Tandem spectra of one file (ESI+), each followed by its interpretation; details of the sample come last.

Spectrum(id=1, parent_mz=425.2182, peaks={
    123.0431: 999,
    124.0881: 816,
    123.0818: (803, "C8H11O+"),
    237.1125: (745, "C13H17O4+ loss of C7H17NaO4"),
    181.0843: 667,
    109.1010: (490, "C8H13+"),
    223.0957: 458,
    423.2319: 457,
    425.2139: (419, "C20H34NaO8+ precursor"),
    295.1528: 408,
    209.0799: 407,
    121.0639: (396, "C8H9O+"),
    179.0702: (377, "C10H11O3+"),
    177.0904: (373, "C11H13O2+"),
    121.1031: 354,
    183.0631: (344, "C7H12NaO4+"),
    137.0972: (337, "C9H13O+"),
    123.1186: 330,
    97.0663: 327,
    197.0796: 297,
    195.1019: (287, "C11H15O3+"),
    235.1316: 287,
    137.0583: 285,
    179.1050: (283, "C9H16NaO2+"),
    293.1360: (279, "C14H22NaO5+ loss of C6H12O3"),
    193.0855: (259, "C11H13O3+"),
    163.0756: (254, "C10H11O2+"),
    151.0759: (231, "C9H11O2+")
})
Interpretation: Best ion formula, uncertain: C20H34NaO8+. A better scan would help confirm this. Observed at 10.6 min.

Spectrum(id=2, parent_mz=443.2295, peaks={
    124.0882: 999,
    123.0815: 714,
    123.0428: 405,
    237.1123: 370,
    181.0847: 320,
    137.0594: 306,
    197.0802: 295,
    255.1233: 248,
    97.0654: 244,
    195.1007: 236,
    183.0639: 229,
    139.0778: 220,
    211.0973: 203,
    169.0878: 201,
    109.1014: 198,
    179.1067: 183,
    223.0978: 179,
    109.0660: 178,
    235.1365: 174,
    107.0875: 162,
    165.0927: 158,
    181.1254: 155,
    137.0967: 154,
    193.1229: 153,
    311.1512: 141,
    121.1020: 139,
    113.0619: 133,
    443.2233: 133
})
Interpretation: Small ions: 123.0815 C8H11O+, 121.1020 C9H13+, 109.1014 C8H13+, 109.0660 C7H9O+. Observed at 11.2 min.

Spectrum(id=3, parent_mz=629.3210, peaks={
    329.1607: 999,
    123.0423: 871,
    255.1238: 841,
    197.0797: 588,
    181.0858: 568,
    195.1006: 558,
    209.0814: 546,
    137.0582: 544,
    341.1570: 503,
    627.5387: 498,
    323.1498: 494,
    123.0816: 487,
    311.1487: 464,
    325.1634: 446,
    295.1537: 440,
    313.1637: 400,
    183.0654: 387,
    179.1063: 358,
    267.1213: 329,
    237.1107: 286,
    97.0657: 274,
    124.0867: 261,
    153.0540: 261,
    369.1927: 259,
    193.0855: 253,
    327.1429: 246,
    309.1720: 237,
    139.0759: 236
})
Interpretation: Small ions: 123.0816 C8H11O+, 97.0657 C6H9O+. Observed at 10.5 min.

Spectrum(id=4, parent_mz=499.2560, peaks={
    181.0847: 999,
    123.0422: (848, "C5H8NaO2+"),
    123.0812: (689, "C8H11O+"),
    255.1230: (683, "C13H19O5+"),
    237.1113: 623,
    195.0999: 547,
    137.0581: (503, "C6H10NaO2+"),
    235.1338: (475, "C14H19O3+"),
    209.0823: (472, "C11H13O4+"),
    193.0857: (453, "C11H13O3+"),
    124.0877: 439,
    295.1544: (412, "C16H23O5+"),
    177.0913: (405, "C11H13O2+"),
    179.0708: (399, "C10H11O3+"),
    253.1078: (389, "C13H17O5+"),
    197.0806: (387, "C10H13O4+"),
    251.1278: (379, "C14H19O4+"),
    499.2543: (374, "C23H40NaO10+ precursor"),
    497.2385: 372,
    97.0669: 362,
    179.1075: (348, "C11H15O2+"),
    309.1673: 342,
    253.1435: (313, "C14H21O4+"),
    163.0725: (293, "C8H12NaO2+"),
    369.1921: (281, "C19H29O7+ loss of C4H11NaO3"),
    113.0621: 279,
    151.0758: (278, "C9H11O2+"),
    183.0650: (271, "C9H11O4+")
})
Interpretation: Best ion formula, uncertain: C23H40NaO10+. Observed at 10.6 min.

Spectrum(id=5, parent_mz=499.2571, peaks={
    124.0879: 999,
    123.0821: 822,
    123.0427: 816,
    237.1111: 551,
    255.1238: (527, "C13H19O5+"),
    181.0847: 495,
    195.1011: (479, "C11H15O3+"),
    139.0762: (445, "C8H11O2+"),
    223.0972: (429, "C12H15O4+"),
    137.0964: (397, "C9H13O+"),
    179.1074: (380, "C11H15O2+"),
    209.0802: 362,
    137.0598: (357, "C8H9O2+"),
    97.0661: (326, "C6H9O+"),
    235.1320: 317,
    177.0908: (312, "C11H13O2+"),
    295.1584: 306,
    193.0866: (300, "C11H13O3+"),
    169.0868: (275, "C9H13O3+"),
    95.0864: (274, "C7H11+"),
    197.0793: 262,
    179.0689: 256,
    221.1136: (251, "C11H18NaO3+"),
    165.0519: (242, "C7H10NaO3+"),
    251.1271: 233,
    253.1078: (225, "C13H17O5+"),
    109.1014: (223, "C8H13+"),
    497.2722: 217
})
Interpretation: Best ion formula, uncertain: C23H40NaO10+. Observed at 11.1 min.

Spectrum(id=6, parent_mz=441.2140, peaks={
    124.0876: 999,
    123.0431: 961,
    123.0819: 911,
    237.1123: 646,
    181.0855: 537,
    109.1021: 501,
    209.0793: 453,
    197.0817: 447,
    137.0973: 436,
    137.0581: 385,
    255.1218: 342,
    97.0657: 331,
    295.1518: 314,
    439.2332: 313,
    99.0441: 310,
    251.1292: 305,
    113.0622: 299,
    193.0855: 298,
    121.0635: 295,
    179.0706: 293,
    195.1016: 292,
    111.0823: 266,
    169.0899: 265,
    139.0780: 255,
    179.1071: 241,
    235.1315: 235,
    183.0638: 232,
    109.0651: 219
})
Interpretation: Small ions: 137.0973 C9H13O+, 123.0819 C8H11O+, 109.1021 C8H13+, 97.0657 C6H9O+. Ranked ion formulas (unconfirmed): C22H33O9+, score 0.24; C23H29N4O5+, score 0.17. Observed at 10.7 min.

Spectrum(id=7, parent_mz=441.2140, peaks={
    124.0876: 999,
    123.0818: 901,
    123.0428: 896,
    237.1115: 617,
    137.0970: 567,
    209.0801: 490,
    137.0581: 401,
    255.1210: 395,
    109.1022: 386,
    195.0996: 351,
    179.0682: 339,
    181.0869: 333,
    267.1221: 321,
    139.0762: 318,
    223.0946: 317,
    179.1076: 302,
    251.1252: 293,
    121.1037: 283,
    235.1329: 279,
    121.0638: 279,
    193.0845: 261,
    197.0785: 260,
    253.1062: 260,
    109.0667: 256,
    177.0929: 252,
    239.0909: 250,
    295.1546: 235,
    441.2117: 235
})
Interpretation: Precursor loses C6H10O4 to 295.1546. Small ions: 137.0970 C9H13O+, 123.0818 C8H11O+, 109.1022 C8H13+. Ranked ion formulas (unconfirmed): C23H29N4O5+, score 0.16. Observed at 10.8 min.

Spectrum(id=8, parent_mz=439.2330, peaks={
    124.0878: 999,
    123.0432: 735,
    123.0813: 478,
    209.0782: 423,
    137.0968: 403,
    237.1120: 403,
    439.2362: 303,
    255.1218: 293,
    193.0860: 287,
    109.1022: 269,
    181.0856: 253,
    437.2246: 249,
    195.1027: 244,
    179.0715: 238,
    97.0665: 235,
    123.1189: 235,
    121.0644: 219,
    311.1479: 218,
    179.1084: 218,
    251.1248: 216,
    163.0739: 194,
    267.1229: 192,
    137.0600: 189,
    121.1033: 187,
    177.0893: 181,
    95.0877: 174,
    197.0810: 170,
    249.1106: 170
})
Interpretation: Small ions: 123.0813 C8H11O+, 109.1022 C8H13+. Observed at 10.8 min.

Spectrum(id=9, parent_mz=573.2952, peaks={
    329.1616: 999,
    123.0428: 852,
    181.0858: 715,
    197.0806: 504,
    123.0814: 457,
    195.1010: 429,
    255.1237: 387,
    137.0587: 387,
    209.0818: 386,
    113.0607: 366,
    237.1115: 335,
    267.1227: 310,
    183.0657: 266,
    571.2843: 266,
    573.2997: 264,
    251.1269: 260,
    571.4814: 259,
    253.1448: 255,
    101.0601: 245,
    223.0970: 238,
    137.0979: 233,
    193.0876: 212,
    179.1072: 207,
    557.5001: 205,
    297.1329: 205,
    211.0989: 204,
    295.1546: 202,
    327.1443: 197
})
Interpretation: Small ions: 123.0814 C8H11O+, 113.0607 C6H9O2+. Observed at 10.5 min.

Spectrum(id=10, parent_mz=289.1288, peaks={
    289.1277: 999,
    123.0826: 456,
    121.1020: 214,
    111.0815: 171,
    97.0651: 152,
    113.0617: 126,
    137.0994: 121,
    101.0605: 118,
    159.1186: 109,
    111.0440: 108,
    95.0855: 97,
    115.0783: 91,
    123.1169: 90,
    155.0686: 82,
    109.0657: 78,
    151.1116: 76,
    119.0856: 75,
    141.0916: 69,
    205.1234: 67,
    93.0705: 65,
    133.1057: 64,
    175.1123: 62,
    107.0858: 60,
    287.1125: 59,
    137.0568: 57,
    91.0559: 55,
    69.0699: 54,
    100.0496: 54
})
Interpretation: Precursor loses C6H12O6 to 109.0657. Small ions: 123.1169 C9H15+, 121.1020 C9H13+, 119.0856 C9H11+, 111.0815 C7H11O+, 107.0858 C8H11+, 100.0496 C3H6N3O+, 95.0855 C7H11+, 93.0705 C7H9+, 69.0699 C5H9+. Observed at 10.7 min.

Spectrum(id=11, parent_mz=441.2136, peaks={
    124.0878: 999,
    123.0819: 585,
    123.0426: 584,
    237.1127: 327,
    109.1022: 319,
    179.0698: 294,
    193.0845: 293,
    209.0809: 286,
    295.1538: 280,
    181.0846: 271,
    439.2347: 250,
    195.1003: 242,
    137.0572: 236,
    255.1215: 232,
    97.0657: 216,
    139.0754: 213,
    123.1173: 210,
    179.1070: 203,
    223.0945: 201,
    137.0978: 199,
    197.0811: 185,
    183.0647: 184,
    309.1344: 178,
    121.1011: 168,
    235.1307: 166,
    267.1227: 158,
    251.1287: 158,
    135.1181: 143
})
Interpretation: Precursor loses C6H10O4 to 295.1538. Small ions: 135.1181 C10H15+, 123.1173 C9H15+, 123.0819 C8H11O+, 121.1011 C9H13+, 109.1022 C8H13+, 97.0657 C6H9O+. Ranked ion formulas (unconfirmed): C22H33O9+, score 0.47; C23H29N4O5+, score 0.09. Observed at 10.9 min.

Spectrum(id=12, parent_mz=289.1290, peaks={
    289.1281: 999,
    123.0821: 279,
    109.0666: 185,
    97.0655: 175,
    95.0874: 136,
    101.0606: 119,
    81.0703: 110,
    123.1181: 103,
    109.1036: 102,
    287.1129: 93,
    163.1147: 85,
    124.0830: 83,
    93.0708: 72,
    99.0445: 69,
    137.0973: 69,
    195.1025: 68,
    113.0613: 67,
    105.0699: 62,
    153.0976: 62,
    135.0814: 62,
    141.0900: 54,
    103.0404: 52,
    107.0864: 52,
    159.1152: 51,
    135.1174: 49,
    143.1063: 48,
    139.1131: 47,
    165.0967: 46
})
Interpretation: Precursor loses C6H12O6 to 109.0666. Small ions: 139.1131 C9H15O+, 137.0973 C9H13O+, 135.0814 C9H11O+, 123.1181 C9H15+, 107.0864 C8H11+, 105.0699 C8H9+, 101.0606 C5H9O2+, 93.0708 C7H9+, 81.0703 C6H9+. Observed at 10.8 min.

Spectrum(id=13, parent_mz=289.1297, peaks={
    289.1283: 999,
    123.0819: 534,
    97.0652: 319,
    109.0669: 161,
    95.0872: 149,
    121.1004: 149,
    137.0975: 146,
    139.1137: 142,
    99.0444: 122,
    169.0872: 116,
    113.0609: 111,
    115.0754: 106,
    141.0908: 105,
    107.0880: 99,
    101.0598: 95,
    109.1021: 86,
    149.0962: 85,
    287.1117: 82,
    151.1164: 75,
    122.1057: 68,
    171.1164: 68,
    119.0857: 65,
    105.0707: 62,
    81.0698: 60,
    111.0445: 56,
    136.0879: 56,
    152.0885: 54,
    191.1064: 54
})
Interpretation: Precursor loses C6H12O6 to 109.0669. Small ions: 137.0975 C9H13O+, 119.0857 C9H11+, 113.0609 C6H9O2+, 109.1021 C8H13+, 105.0707 C8H9+, 81.0698 C6H9+. Observed at 10.8 min.

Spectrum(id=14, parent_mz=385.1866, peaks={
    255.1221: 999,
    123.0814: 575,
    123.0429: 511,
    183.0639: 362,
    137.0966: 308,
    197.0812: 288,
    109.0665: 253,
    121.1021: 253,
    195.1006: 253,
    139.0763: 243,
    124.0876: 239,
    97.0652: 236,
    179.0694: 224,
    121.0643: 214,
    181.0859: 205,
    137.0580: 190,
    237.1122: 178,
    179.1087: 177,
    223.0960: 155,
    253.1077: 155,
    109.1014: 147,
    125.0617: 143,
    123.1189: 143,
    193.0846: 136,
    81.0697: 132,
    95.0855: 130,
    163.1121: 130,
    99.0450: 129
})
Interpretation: Small ions: 123.0814 C8H11O+, 121.1021 C9H13+, 109.1014 C8H13+, 99.0450 C5H7O2+, 95.0855 C7H11+. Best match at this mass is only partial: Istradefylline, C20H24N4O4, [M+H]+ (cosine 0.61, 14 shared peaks). Observed at 10.9 min.

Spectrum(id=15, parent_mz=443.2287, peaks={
    123.0430: 999,
    123.0817: (809, "C8H11O+"),
    124.0882: 529,
    179.1066: (503, "C11H15O2+"),
    181.0859: (480, "C10H13O3+"),
    255.1228: (468, "C13H19O5+ loss of C7H17NaO4"),
    237.1114: 457,
    197.0813: (383, "C10H13O4+"),
    311.1499: 376,
    223.0960: 339,
    237.1491: (339, "C14H21O3+"),
    97.0665: 327,
    209.0795: 305,
    183.0650: (277, "C9H11O4+"),
    443.2301: (275, "C20H36NaO9+ precursor"),
    295.1530: (260, "C14H24NaO5+ loss of C6H12O4"),
    179.0692: 258,
    121.0638: 250,
    137.0987: 249,
    139.0760: (227, "C8H11O2+"),
    441.2103: 225,
    165.0907: (224, "C10H13O2+"),
    137.0582: 222,
    151.0758: (219, "C9H11O2+"),
    369.1906: 219,
    169.0860: (216, "C9H13O3+"),
    109.1034: 209,
    195.1005: 208
})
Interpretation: Best ion formula, uncertain: C20H36NaO9+. A better scan would help confirm this. Observed at 10.6 min.

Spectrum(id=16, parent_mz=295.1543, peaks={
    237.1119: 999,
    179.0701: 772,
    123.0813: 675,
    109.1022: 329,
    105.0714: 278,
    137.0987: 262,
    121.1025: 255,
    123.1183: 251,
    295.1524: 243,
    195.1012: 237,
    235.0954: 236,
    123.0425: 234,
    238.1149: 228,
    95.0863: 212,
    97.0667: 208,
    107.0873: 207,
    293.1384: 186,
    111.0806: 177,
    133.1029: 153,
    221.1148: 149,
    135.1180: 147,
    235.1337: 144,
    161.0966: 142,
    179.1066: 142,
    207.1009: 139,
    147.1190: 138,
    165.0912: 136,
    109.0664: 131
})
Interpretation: Best ion formula, uncertain: C14H24NaO5+. A better scan would help confirm this. Observed at 10.6 min.

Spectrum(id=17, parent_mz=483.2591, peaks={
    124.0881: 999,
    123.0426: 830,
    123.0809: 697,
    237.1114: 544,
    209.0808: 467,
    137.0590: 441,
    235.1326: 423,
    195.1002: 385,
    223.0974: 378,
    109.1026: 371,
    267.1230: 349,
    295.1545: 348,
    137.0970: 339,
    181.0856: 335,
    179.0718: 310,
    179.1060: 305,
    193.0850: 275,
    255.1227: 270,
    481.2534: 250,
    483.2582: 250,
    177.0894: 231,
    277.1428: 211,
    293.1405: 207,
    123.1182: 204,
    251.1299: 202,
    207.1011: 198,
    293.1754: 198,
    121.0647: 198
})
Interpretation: Small ions: 137.0970 C9H13O+, 123.1182 C9H15+, 109.1026 C8H13+. Ranked ion formulas (unconfirmed): C25H39O9+, score 0.32. Observed at 10.7 min.

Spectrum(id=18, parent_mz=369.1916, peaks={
    123.0808: (999, "C8H11O+"),
    237.1115: (548, "C11H18NaO4+ loss of C6H12O3"),
    181.0862: (420, "C10H13O3+ loss of C7H17NaO4"),
    183.0643: 415,
    121.1015: (393, "C9H13+"),
    123.0434: (385, "C7H7O2+"),
    179.0687: 384,
    179.1083: (347, "C11H15O2+ loss of C6H15NaO5"),
    124.0865: 341,
    135.1189: 321,
    209.0824: 315,
    223.0961: (313, "C10H16NaO4+ loss of C7H14O3"),
    97.0663: 301,
    123.1174: (297, "C9H15+"),
    109.1024: (274, "C8H13+"),
    137.0960: (270, "C9H13O+"),
    369.1886: (268, "C17H30NaO7+ precursor"),
    367.1797: 264,
    169.0875: (242, "C9H13O3+"),
    121.0640: (232, "C8H9O+"),
    255.1231: (218, "C13H19O5+ loss of C4H11NaO2"),
    95.0864: (210, "C7H11+"),
    177.0931: 198,
    151.1125: (191, "C10H15O+"),
    111.0829: 178,
    155.1070: (171, "C9H15O2+"),
    139.0774: 168,
    309.1738: 165
})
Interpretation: Best ion formula, uncertain: C17H30NaO7+. A better scan would help confirm this. Observed at 10.8 min.

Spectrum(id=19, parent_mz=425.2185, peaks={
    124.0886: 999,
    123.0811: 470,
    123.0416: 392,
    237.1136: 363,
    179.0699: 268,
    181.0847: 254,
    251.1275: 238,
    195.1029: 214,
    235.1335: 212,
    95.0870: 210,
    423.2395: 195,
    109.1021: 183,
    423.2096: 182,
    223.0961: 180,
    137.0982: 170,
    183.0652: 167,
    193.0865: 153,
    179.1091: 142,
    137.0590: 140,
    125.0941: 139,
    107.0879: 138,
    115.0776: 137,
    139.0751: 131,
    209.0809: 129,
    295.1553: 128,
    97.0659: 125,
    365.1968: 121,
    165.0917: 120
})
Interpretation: Precursor loses C2H4O2 to 365.1968. Small ions: 109.1021 C8H13+, 97.0659 C6H9O+, 95.0870 C7H11+. Ranked ion formulas (unconfirmed): C23H29N4O4+, score 0.22. Observed at 11.1 min.

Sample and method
Species: Homo sapiens
Instrument: maXis
Method: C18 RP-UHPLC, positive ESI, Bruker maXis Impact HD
Material: feces (swab extract)
Extract: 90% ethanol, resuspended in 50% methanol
Study: feeding study
